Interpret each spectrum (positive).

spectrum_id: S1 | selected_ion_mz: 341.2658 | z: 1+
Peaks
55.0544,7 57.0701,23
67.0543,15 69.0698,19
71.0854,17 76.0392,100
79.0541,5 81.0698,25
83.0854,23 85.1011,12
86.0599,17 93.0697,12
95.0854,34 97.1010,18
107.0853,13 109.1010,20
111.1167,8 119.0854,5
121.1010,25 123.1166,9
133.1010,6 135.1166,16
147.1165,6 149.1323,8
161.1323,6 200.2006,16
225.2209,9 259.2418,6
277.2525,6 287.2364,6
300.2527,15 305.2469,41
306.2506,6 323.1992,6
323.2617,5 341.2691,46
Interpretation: Composition C18H38NaO4+; not identified further. Likely class: Organooxygen compounds. Another ion of the same compound would help confirm this. Estimated probability 0.93. Retention 7.1 min.
Peaks:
  m/z 341.2691 C18H38NaO4+ (precursor)
  m/z 225.2209 C15H29O+ (loss of C3H9NaO3)
  m/z 161.1323 C12H17+ (loss of C6H21NaO4)
  m/z 149.1323 C11H17+ (loss of C7H21NaO4)
  m/z 147.1165 C11H15+ (loss of C7H23NaO4)
  m/z 135.1166 C10H15+
  m/z 133.1010 C10H13+
  m/z 123.1166 C9H15+
  m/z 121.1010 C9H13+
  m/z 119.0854 C9H11+
  m/z 111.1167 C8H15+
  m/z 109.1010 C8H13+
  m/z 107.0853 C8H11+
  m/z 97.1010 C7H13+
  m/z 95.0854 C7H11+
  m/z 93.0697 C7H9+
  m/z 85.1011 C6H13+
  m/z 83.0854 C6H11+
  m/z 81.0698 C6H9+
  m/z 79.0541 C6H7+
  m/z 71.0854 C5H11+
  m/z 69.0698 C5H9+
  m/z 67.0543 C5H7+
  m/z 57.0701 C4H9+
  m/z 55.0544 C4H7+

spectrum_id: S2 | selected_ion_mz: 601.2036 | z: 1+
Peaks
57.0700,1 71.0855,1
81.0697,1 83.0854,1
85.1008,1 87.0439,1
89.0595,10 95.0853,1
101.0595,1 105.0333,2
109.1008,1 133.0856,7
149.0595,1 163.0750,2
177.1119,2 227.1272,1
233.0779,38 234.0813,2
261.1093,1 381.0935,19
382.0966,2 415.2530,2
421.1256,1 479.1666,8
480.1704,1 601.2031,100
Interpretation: Likely formula C32H34O10 ([M+Na]+, ion C32H34NaO10+). Another ion of the same compound would help confirm this. Estimated probability 0.84. Retention 7.2 min.
Peaks:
  m/z 601.2031 C32H34NaO10+ (precursor)
  m/z 479.1666 C25H28NaO8+ (loss of C7H6O2)
  m/z 381.0935 C19H18NaO7+
  m/z 233.0779 C11H14NaO4+
  m/z 177.1119 C8H17O4+
  m/z 163.0750 C10H11O2+
  m/z 133.0856 C6H13O3+
  m/z 105.0333 C7H5O+
  m/z 89.0595 C4H9O2+

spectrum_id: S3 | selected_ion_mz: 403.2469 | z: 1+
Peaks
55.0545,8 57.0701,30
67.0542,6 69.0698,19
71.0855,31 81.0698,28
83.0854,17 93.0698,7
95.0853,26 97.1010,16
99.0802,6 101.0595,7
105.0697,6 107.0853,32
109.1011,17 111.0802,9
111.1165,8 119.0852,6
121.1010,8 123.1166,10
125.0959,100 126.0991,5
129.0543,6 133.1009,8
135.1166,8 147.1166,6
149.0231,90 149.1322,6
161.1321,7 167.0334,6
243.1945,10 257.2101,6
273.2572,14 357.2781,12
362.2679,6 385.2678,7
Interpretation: Likely formula C24H34O5 ([M+H]+, ion C24H35O5+). Likely class: Benzene and substituted derivatives. Estimated probability 0.80. Retention 7.2 min.
Peaks:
  m/z 273.2572 C20H33+ (loss of C4H2O5)
  m/z 257.2101 C15H29O3+ (loss of C9H6O2)
  m/z 243.1945 C14H27O3+ (loss of C10H8O2)
  m/z 167.0334 C8H7O4+
  m/z 161.1321 C12H17+
  m/z 149.1322 C11H17+
  m/z 149.0231 C8H5O3+
  m/z 147.1166 C11H15+
  m/z 135.1166 C10H15+
  m/z 133.1009 C10H13+
  m/z 129.0543 C6H9O3+
  m/z 125.0959 C8H13O+
  m/z 123.1166 C9H15+
  m/z 121.1010 C9H13+
  m/z 119.0852 C9H11+
  m/z 111.1165 C8H15+
  m/z 111.0802 C7H11O+
  m/z 109.1011 C8H13+
  m/z 107.0853 C8H11+
  m/z 105.0697 C8H9+
  m/z 101.0595 C5H9O2+
  m/z 99.0802 C6H11O+
  m/z 97.1010 C7H13+
  m/z 95.0853 C7H11+
  m/z 93.0698 C7H9+
  m/z 83.0854 C6H11+
  m/z 81.0698 C6H9+
  m/z 71.0855 C5H11+
  m/z 69.0698 C5H9+
  m/z 67.0542 C5H7+
  m/z 57.0701 C4H9+
  m/z 55.0545 C4H7+

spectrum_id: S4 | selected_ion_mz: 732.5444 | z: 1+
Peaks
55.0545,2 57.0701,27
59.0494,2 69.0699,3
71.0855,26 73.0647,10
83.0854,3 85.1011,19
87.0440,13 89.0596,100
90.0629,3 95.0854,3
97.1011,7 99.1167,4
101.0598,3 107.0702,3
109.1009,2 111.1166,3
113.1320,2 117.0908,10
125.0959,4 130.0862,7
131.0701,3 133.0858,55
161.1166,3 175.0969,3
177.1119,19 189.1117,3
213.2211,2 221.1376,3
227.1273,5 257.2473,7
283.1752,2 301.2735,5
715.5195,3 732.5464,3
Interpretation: Likely formula C36H74O13 ([M+NH4]+, ion C36H78NO13+). Likely class: Organooxygen compounds. Estimated probability 0.89. Retention 7.2 min.
Structure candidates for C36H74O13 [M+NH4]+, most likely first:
  CCCCCCCCCCCCOCCOCCOCCOCCOCCOCCOCCOCCOCCOCCOCCOCCO: 46%
  not listed: 54%
Peaks:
  m/z 732.5464 C36H78NO13+ (precursor)
  m/z 301.2735 C18H37O3+
  m/z 257.2473 C16H33O2+
  m/z 227.1273 C12H19O4+
  m/z 177.1119 C8H17O4+
  m/z 133.0858 C6H13O3+
  m/z 117.0908 C6H13O2+
  m/z 97.1011 C7H13+
  m/z 89.0596 C4H9O2+
  m/z 87.0440 C4H7O2+
  m/z 85.1011 C6H13+
  m/z 73.0647 C4H9O+
  m/z 71.0855 C5H11+
  m/z 57.0701 C4H9+

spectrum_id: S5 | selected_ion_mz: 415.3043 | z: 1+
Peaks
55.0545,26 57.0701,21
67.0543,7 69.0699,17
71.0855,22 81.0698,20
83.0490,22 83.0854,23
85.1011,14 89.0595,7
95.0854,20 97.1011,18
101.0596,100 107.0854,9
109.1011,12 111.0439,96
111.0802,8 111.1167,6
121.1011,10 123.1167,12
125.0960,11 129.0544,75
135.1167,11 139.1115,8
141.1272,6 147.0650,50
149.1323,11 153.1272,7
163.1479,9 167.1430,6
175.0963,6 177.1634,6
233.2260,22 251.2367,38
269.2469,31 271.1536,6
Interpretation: Ion formula probably C23H43O6+. Estimated probability 0.63. Retention 7.2 min.
Peaks:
  m/z 271.1536 C14H23O5+ (loss of C9H20O)
  m/z 269.2469 C17H33O2+ (loss of C6H10O4)
  m/z 251.2367 C17H31O+ (loss of C6H12O5)
  m/z 233.2260 C17H29+ (loss of C6H14O6)
  m/z 177.1634 C13H21+
  m/z 175.0963 C8H15O4+
  m/z 167.1430 C11H19O+
  m/z 163.1479 C12H19+
  m/z 153.1272 C10H17O+
  m/z 149.1323 C11H17+
  m/z 147.0650 C6H11O4+
  m/z 141.1272 C9H17O+
  m/z 139.1115 C9H15O+
  m/z 135.1167 C10H15+
  m/z 129.0544 C6H9O3+
  m/z 125.0960 C8H13O+
  m/z 123.1167 C9H15+
  m/z 121.1011 C9H13+
  m/z 111.1167 C8H15+
  m/z 111.0802 C7H11O+
  m/z 111.0439 C6H7O2+
  m/z 109.1011 C8H13+
  m/z 107.0854 C8H11+
  m/z 101.0596 C5H9O2+
  m/z 97.1011 C7H13+
  m/z 95.0854 C7H11+
  m/z 85.1011 C6H13+
  m/z 83.0854 C6H11+
  m/z 83.0490 C5H7O+
  m/z 81.0698 C6H9+
  m/z 71.0855 C5H11+
  m/z 69.0699 C5H9+
  m/z 67.0543 C5H7+
  m/z 57.0701 C4H9+
  m/z 55.0545 C4H7+

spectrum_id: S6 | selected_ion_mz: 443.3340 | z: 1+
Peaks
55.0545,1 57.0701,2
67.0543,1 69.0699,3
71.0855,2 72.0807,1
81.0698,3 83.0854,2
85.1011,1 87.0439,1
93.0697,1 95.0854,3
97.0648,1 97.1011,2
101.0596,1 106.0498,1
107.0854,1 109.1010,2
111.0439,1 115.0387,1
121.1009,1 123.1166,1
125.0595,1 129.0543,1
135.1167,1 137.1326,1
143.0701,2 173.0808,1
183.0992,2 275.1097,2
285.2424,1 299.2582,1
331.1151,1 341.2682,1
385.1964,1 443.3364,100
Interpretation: Small ions: 173.0808 C8H13O4+, 143.0701 C7H11O3+, 137.1326 C10H17+, 135.1167 C10H15+, 129.0543 C6H9O3+, 125.0595 C7H9O2+, 123.1166 C9H15+, 121.1009 C9H13+, 115.0387 C5H7O3+, 111.0439 C6H7O2+, 109.1010 C8H13+, 107.0854 C8H11+, 106.0498 C3H8NO3+, 101.0596 C5H9O2+, 97.1011 C7H13+, 97.0648 C6H9O+, 95.0854 C7H11+, 93.0697 C7H9+, 87.0439 C4H7O2+, 85.1011 C6H13+, 83.0854 C6H11+, 81.0698 C6H9+, 72.0807 C4H10N+, 71.0855 C5H11+, 69.0699 C5H9+, 67.0543 C5H7+, 57.0701 C4H9+, 55.0545 C4H7+. No confident formula. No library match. Retention 7.2 min.

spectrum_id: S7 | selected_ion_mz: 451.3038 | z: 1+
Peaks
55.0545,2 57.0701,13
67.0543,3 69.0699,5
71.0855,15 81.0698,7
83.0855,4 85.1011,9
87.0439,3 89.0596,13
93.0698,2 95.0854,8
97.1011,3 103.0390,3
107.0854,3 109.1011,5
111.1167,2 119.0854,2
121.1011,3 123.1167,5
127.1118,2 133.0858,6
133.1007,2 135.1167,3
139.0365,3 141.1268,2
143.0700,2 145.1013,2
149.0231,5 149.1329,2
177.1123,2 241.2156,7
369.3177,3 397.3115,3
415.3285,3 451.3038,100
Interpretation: Ion formula probably C24H44NaO6+. Another ion of the same compound would help confirm this. Estimated probability 0.72. Retention 7.2 min.
Peaks:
  m/z 451.3038 C24H44NaO6+ (precursor)
  m/z 241.2156 C15H29O2+
  m/z 149.1329 C11H17+
  m/z 149.0231 C8H5O3+
  m/z 145.1013 C11H13+
  m/z 143.0700 C7H11O3+
  m/z 141.1268 C9H17O+
  m/z 139.0365 C5H8NaO3+
  m/z 135.1167 C10H15+
  m/z 133.1007 C10H13+
  m/z 127.1118 C8H15O+
  m/z 123.1167 C9H15+
  m/z 121.1011 C9H13+
  m/z 119.0854 C9H11+
  m/z 111.1167 C8H15+
  m/z 109.1011 C8H13+
  m/z 107.0854 C8H11+
  m/z 103.0390 C4H7O3+
  m/z 97.1011 C7H13+
  m/z 95.0854 C7H11+
  m/z 93.0698 C7H9+
  m/z 87.0439 C4H7O2+
  m/z 85.1011 C6H13+
  m/z 83.0855 C6H11+
  m/z 81.0698 C6H9+
  m/z 71.0855 C5H11+
  m/z 69.0699 C5H9+
  m/z 67.0543 C5H7+
  m/z 57.0701 C4H9+
  m/z 55.0545 C4H7+

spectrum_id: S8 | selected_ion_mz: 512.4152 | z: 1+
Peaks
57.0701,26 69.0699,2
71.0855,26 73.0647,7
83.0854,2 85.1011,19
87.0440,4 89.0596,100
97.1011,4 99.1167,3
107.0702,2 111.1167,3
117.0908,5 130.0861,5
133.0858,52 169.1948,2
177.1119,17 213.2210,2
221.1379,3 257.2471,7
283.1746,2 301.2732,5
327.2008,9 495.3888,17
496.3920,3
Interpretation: Tentatively Dodecylheptaglycol, CCCCCCCCCCCCOCCOCCOCCOCCOCCOCCOCCO or a related isomer (C26H54O8, [M+NH4]+). Likely class: Organooxygen compounds. Estimated probability 0.54. Retention 7.3 min.
Structure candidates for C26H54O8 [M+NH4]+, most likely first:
  Dodecylheptaglycol, CCCCCCCCCCCCOCCOCCOCCOCCOCCOCCOCCO: 54%
  not listed: 46%
Peaks:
  m/z 495.3888 C26H55O8+ (loss of NH3)
  m/z 327.2008 C14H31O8+ (loss of C12H27N)
  m/z 257.2471 C16H33O2+
  m/z 177.1119 C8H17O4+
  m/z 133.0858 C6H13O3+
  m/z 117.0908 C6H13O2+
  m/z 97.1011 C7H13+
  m/z 89.0596 C4H9O2+
  m/z 85.1011 C6H13+
  m/z 73.0647 C4H9O+
  m/z 71.0855 C5H11+
  m/z 57.0701 C4H9+

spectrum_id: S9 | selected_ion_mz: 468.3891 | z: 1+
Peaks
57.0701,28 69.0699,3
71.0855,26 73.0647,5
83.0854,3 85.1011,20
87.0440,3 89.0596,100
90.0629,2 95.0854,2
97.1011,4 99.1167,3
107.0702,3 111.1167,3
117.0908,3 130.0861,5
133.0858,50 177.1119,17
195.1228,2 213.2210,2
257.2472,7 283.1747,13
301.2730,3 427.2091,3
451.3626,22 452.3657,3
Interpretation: Tentatively Hexaethylene glycol monododecyl ether, CCCCCCCCCCCCOCCOCCOCCOCCOCCOCCO or a related isomer (C24H50O7, [M+NH4]+). Likely class: Organooxygen compounds. Estimated probability 0.57. Retention 7.3 min.
Structure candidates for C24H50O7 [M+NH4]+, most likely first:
  Hexaethylene glycol monododecyl ether, CCCCCCCCCCCCOCCOCCOCCOCCOCCOCCO: 57%
  not listed: 43%
Peaks:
  m/z 451.3626 C24H51O7+ (loss of NH3)
  m/z 283.1747 C12H27O7+ (loss of C12H27N)
  m/z 257.2472 C16H33O2+
  m/z 97.1011 C7H13+
  m/z 85.1011 C6H13+
  m/z 73.0647 C4H9O+
  m/z 71.0855 C5H11+
  m/z 57.0701 C4H9+

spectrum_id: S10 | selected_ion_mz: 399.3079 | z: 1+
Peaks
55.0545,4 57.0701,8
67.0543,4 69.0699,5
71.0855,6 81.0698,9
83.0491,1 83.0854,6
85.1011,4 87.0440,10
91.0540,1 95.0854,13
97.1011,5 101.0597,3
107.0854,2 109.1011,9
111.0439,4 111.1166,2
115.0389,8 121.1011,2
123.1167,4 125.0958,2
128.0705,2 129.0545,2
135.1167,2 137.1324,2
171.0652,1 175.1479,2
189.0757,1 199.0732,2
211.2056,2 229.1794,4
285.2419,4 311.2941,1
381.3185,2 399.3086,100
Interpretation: Ion formula probably C21H44NaO5+. A better scan would help confirm this. Estimated probability 0.71. Retention 7.3 min.
Peaks:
  m/z 399.3086 C21H44NaO5+ (precursor)
  m/z 311.2941 C20H39O2+ (loss of CH5NaO3)
  m/z 285.2419 C17H33O3+ (loss of C4H11NaO2)
  m/z 229.1794 C13H25O3+ (loss of C8H19NaO2)
  m/z 211.2056 C14H27O+ (loss of C7H17NaO4)
  m/z 175.1479 C13H19+
  m/z 137.1324 C10H17+
  m/z 135.1167 C10H15+
  m/z 129.0545 C6H9O3+
  m/z 125.0958 C8H13O+
  m/z 123.1167 C9H15+
  m/z 121.1011 C9H13+
  m/z 115.0389 C5H7O3+
  m/z 111.1166 C8H15+
  m/z 111.0439 C6H7O2+
  m/z 109.1011 C8H13+
  m/z 107.0854 C8H11+
  m/z 101.0597 C5H9O2+
  m/z 97.1011 C7H13+
  m/z 95.0854 C7H11+
  m/z 91.0540 C7H7+
  m/z 87.0440 C4H7O2+
  m/z 85.1011 C6H13+
  m/z 83.0854 C6H11+
  m/z 83.0491 C5H7O+
  m/z 81.0698 C6H9+
  m/z 71.0855 C5H11+
  m/z 69.0699 C5H9+
  m/z 67.0543 C5H7+
  m/z 57.0701 C4H9+
  m/z 55.0545 C4H7+

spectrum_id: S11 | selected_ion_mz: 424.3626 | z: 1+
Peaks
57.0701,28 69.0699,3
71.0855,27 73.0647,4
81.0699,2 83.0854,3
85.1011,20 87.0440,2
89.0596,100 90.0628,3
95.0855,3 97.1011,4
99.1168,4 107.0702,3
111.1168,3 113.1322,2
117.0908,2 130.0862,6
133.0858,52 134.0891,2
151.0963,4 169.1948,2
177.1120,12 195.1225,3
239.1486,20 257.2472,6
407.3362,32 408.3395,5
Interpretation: Tentatively Laureth-5, CCCCCCCCCCCCOCCOCCOCCOCCOCCO or a related isomer (C22H46O6, [M+NH4]+). Estimated probability 0.69. Retention 7.3 min.
Structure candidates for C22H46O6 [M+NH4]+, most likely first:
  Laureth-5, CCCCCCCCCCCCOCCOCCOCCOCCOCCO: 69%
  CCCCCC(C)CCCCCOCCOCCOCCOCCOCCO: 7%
  CCCCCCCCC(C)CCOCCOCCOCCOCCOCCO: 6%
  CCCCCCC(C)CCCCOCCOCCOCCOCCOCCO: 3%
  not listed: 15%
Peaks:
  m/z 407.3362 C22H47O6+ (loss of NH3)
  m/z 239.1486 C10H23O6+ (loss of C12H27N)
  m/z 151.0963 C6H15O4+
  m/z 97.1011 C7H13+
  m/z 85.1011 C6H13+
  m/z 73.0647 C4H9O+
  m/z 71.0855 C5H11+
  m/z 57.0701 C4H9+

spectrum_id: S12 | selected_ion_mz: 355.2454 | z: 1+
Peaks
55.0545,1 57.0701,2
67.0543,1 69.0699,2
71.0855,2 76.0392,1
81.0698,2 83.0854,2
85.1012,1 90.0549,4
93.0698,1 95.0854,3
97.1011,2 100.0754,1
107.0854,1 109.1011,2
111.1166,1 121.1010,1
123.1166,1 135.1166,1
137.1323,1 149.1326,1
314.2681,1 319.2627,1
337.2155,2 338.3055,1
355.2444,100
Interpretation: Likely formula C18H36O5 ([M+Na]+, ion C18H36NaO5+). Another ion of the same compound would help confirm this. Estimated probability 0.91. Retention 7.3 min.
Peaks:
  m/z 355.2444 C18H36NaO5+ (precursor)
  m/z 149.1326 C11H17+
  m/z 137.1323 C10H17+
  m/z 135.1166 C10H15+
  m/z 123.1166 C9H15+
  m/z 121.1010 C9H13+
  m/z 111.1166 C8H15+
  m/z 109.1011 C8H13+
  m/z 107.0854 C8H11+
  m/z 97.1011 C7H13+
  m/z 95.0854 C7H11+
  m/z 93.0698 C7H9+
  m/z 85.1012 C6H13+
  m/z 83.0854 C6H11+
  m/z 81.0698 C6H9+
  m/z 71.0855 C5H11+
  m/z 69.0699 C5H9+
  m/z 67.0543 C5H7+
  m/z 57.0701 C4H9+
  m/z 55.0545 C4H7+

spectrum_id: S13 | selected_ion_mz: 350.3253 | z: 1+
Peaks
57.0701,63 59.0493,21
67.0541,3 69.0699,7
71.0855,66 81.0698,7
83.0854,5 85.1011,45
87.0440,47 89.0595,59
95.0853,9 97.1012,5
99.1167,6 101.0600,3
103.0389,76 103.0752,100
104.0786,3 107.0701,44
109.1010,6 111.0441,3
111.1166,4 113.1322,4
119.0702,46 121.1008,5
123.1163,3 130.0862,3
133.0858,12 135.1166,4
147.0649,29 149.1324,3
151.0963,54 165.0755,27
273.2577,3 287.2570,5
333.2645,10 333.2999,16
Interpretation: Tentatively 2-[2-(2-tridecoxyethoxy)ethoxy]ethanol, CCCCCCCCCCCCCOCCOCCOCCO or a related isomer (C19H40O4, [M+NH4]+). Estimated probability 0.51. Retention 7.3 min.
Structure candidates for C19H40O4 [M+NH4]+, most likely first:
  2-[2-(2-tridecoxyethoxy)ethoxy]ethanol, CCCCCCCCCCCCCOCCOCCOCCO: 36%
  not listed: 64%
Peaks:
  m/z 333.2999 C19H41O4+ (loss of NH3)
  m/z 287.2570 C17H35O3+ (loss of C2H9NO)
  m/z 151.0963 C6H15O4+ (loss of C13H29N)
  m/z 135.1166 C10H15+
  m/z 121.1008 C9H13+
  m/z 119.0702 C5H11O3+
  m/z 109.1010 C8H13+
  m/z 107.0701 C4H11O3+
  m/z 103.0752 C5H11O2+
  m/z 103.0389 C4H7O3+
  m/z 99.1167 C7H15+
  m/z 97.1012 C7H13+
  m/z 95.0853 C7H11+
  m/z 87.0440 C4H7O2+
  m/z 85.1011 C6H13+
  m/z 83.0854 C6H11+
  m/z 81.0698 C6H9+
  m/z 71.0855 C5H11+
  m/z 69.0699 C5H9+
  m/z 59.0493 C3H7O+
  m/z 57.0701 C4H9+

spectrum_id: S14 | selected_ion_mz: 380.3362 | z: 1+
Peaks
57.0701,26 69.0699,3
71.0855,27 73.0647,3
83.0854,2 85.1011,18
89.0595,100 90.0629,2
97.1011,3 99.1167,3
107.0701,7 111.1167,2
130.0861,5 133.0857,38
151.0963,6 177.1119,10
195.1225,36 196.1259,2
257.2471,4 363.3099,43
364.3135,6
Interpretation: [M+NH4]+ of C20H42O5; probably 3,6,9,12-Tetraoxatetracosan-1-ol, CCCCCCCCCCCCOCCOCCOCCOCCO or a near isomer. Likely class: Organooxygen compounds. Estimated probability 0.81. Retention 7.3 min.
Structure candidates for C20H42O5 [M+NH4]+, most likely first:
  3,6,9,12-Tetraoxatetracosan-1-ol, CCCCCCCCCCCCOCCOCCOCCOCCO: 81%
  2-[2-[2-[2-(3-methylundecoxy)ethoxy]ethoxy]ethoxy]ethanol, CCCCCCCCC(C)CCOCCOCCOCCOCCO: 6%
  not listed: 13%
Peaks:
  m/z 363.3099 C20H43O5+ (loss of NH3)
  m/z 195.1225 C8H19O5+ (loss of C12H27N)
  m/z 151.0963 C6H15O4+
  m/z 107.0701 C4H11O3+
  m/z 85.1011 C6H13+
  m/z 71.0855 C5H11+
  m/z 57.0701 C4H9+

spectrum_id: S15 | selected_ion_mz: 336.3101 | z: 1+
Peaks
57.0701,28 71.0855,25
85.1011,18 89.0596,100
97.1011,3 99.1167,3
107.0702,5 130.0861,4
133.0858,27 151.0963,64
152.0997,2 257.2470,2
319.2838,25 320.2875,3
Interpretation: Tentatively Triethylene Glycol Monododecyl Ether, CCCCCCCCCCCCOCCOCCOCCO or a related isomer (C18H38O4, [M+NH4]+). Likely class: Organooxygen compounds. Estimated probability 0.52. Retention 7.3 min.
Structure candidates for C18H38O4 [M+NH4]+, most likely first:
  Triethylene Glycol Monododecyl Ether, CCCCCCCCCCCCOCCOCCOCCO: 52%
  2-[2-[2-(10-methylundecoxy)ethoxy]ethoxy]ethanol, CC(C)CCCCCCCCCOCCOCCOCCO: 6%
  2-[2-[2-(3-methylundecoxy)ethoxy]ethoxy]ethanol, CCCCCCCCC(C)CCOCCOCCOCCO: 5%
  2-[2-[2-(9-methylundecoxy)ethoxy]ethoxy]ethanol, CCC(C)CCCCCCCCOCCOCCOCCO: 4%
  2-[2-[2-(5-methylundecoxy)ethoxy]ethoxy]ethanol, CCCCCCC(C)CCCCOCCOCCOCCO: 3%
  not listed: 30%
Peaks:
  m/z 319.2838 C18H39O4+ (loss of NH3)
  m/z 151.0963 C6H15O4+ (loss of C12H27N)
  m/z 107.0702 C4H11O3+
  m/z 85.1011 C6H13+
  m/z 71.0855 C5H11+
  m/z 57.0701 C4H9+

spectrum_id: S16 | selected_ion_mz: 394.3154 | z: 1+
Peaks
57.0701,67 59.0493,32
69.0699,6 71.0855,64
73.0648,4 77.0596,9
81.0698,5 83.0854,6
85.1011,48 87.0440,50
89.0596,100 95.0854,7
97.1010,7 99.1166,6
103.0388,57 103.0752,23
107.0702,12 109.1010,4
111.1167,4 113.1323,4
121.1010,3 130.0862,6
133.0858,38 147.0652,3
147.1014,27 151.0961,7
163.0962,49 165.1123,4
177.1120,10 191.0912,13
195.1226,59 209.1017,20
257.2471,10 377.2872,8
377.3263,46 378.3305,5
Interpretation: Likely formula C20H40O6 ([M+NH4]+, ion C20H44NO6+). Estimated probability 0.89. Retention 7.3 min.
Structure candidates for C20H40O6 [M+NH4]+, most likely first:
  2-[2-[2-(2-dodecoxyethoxy)ethoxy]ethoxy]acetic acid, CCCCCCCCCCCCOCCOCCOCCOCC(=O)O: 37%
  not listed: 63%
Peaks:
  m/z 257.2471 C16H33O2+ (loss of C4H11NO4)
  m/z 209.1017 C8H17O6+ (loss of C12H27N)
  m/z 195.1226 C8H19O5+ (loss of C12H25NO)
  m/z 191.0912 C8H15O5+
  m/z 177.1120 C8H17O4+
  m/z 163.0962 C7H15O4+
  m/z 151.0961 C6H15O4+
  m/z 147.1014 C7H15O3+
  m/z 133.0858 C6H13O3+
  m/z 113.1323 C8H17+
  m/z 107.0702 C4H11O3+
  m/z 103.0752 C5H11O2+
  m/z 103.0388 C4H7O3+
  m/z 99.1166 C7H15+
  m/z 97.1010 C7H13+
  m/z 95.0854 C7H11+
  m/z 89.0596 C4H9O2+
  m/z 87.0440 C4H7O2+
  m/z 85.1011 C6H13+
  m/z 83.0854 C6H11+
  m/z 81.0698 C6H9+
  m/z 77.0596 C3H9O2+
  m/z 71.0855 C5H11+
  m/z 69.0699 C5H9+
  m/z 59.0493 C3H7O+
  m/z 57.0701 C4H9+

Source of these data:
Source given for the study: built environment
MS platform: Q Exactive
Setting: research building
Surface location: stair_handrail
Extract: 50% ethanol
Method: C18 positive ESI Q Exactive Plus
Material: metal surface swab
Study: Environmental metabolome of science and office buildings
Tags: built environment
MassIVE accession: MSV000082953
